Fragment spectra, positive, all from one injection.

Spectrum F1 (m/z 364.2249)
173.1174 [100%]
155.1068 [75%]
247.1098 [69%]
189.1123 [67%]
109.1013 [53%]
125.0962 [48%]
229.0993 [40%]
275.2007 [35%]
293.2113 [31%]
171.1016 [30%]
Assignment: Ion formula probably C18H35ClNO4+. Estimated probability 0.74. Retention time: 635 s.
Assigned peaks: 109.1013 C8H13+ | 125.0962 C8H13O+ | 155.1068 C9H15O2+ | 171.1016 C9H15O3+ | 173.1174 C9H17O3+ | 189.1123 C9H17O4+ | 247.1098 C12H20ClO3+

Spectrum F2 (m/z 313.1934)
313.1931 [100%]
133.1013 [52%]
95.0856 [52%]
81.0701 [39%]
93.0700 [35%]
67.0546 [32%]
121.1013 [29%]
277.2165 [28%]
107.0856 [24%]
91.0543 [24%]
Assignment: Losses from the precursor: HCl to 277.2165. By mass alone: 133.1013 C10H13+, 107.0856 C8H11+, 95.0856 C7H11+, 93.0700 C7H9+, 91.0543 C7H7+, 81.0701 C6H9+, 67.0546 C5H7+. Possible markers: 91.0543 (benzyl or tropylium). Formula candidates: C17H30O3P+ (91% of fragment height). Retention time: 638 s.

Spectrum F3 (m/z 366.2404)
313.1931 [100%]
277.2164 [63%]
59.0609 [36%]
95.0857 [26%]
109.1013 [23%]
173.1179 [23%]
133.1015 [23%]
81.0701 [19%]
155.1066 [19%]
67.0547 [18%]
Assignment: Ion formula probably C18H37ClNO4+. Estimated probability 0.74. Retention time: 633 s.
Assigned peaks: 67.0547 C5H7+ | 81.0701 C6H9+ | 95.0857 C7H11+ | 109.1013 C8H13+ | 133.1015 C10H13+ | 155.1066 C9H15O2+ | 173.1179 C9H17O3+ | 313.1931 C18H30ClO2+

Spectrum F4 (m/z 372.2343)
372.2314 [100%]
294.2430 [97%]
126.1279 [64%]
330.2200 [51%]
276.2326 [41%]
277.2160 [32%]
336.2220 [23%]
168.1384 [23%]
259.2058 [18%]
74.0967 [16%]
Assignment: By mass alone: 168.1384 C10H18NO+, 126.1279 C8H16N+, 74.0967 C4H12N+. Retention time: 642 s.

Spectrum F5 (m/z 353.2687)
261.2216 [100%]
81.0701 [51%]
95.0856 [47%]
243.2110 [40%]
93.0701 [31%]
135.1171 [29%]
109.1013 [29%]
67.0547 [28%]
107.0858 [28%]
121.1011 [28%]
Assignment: Tentatively the lipid MG 18:3 (C21H36O4, [M+H]+). Estimated probability 0.57. Retention time: 639 s.
Assigned peaks: 67.0547 C5H7+ | 81.0701 C6H9+ | 93.0701 C7H9+ | 95.0856 C7H11+ | 107.0858 C8H11+ | 109.1013 C8H13+ | 135.1171 C10H15+ | 243.2110 C18H27+ | 261.2216 C18H29O+

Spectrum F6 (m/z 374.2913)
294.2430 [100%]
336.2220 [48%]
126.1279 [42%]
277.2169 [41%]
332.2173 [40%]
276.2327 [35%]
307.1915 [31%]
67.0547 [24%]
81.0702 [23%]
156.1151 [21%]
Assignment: By mass alone: 126.1279 C8H16N+, 81.0702 C6H9+, 67.0547 C5H7+. Retention time: 637 s.

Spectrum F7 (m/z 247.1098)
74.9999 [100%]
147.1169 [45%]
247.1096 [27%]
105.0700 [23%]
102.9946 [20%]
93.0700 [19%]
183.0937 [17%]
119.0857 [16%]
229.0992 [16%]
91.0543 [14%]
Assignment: Ion formula probably C12H20ClO3+. Estimated probability 0.54. Retention time: 636 s.
Assigned peaks: 74.9999 C3H4Cl+ | 91.0543 C7H7+ | 93.0700 C7H9+ | 102.9946 C4H4ClO+ | 105.0700 C8H9+ | 119.0857 C9H11+ | 147.1169 C11H15+ | 183.0937 C11H16Cl+ | 229.0992 C12H18ClO2+ | 247.1096 C12H20ClO3+ precursor

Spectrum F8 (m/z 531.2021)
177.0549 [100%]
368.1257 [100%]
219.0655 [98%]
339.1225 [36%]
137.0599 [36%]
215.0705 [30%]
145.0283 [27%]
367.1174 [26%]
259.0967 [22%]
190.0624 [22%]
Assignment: Ion formula probably C31H31O8+. Estimated probability 0.54. Retention time: 638 s.
Assigned peaks: 137.0599 C8H9O2+ | 145.0283 C9H5O2+ | 177.0549 C10H9O3+ | 190.0624 C11H10O3+• | 215.0705 C13H11O3+ | 219.0655 C12H11O4+ | 259.0967 C15H15O4+ | 339.1225 C20H19O5+ | 367.1174 C21H19O6+ | 368.1257 C21H20O6+•

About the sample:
Acquired on: Q Exactive
Material: Pickles
Extract: methanol-water 1:1
Method: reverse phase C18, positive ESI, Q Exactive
Project: Burger ingredients common human diet
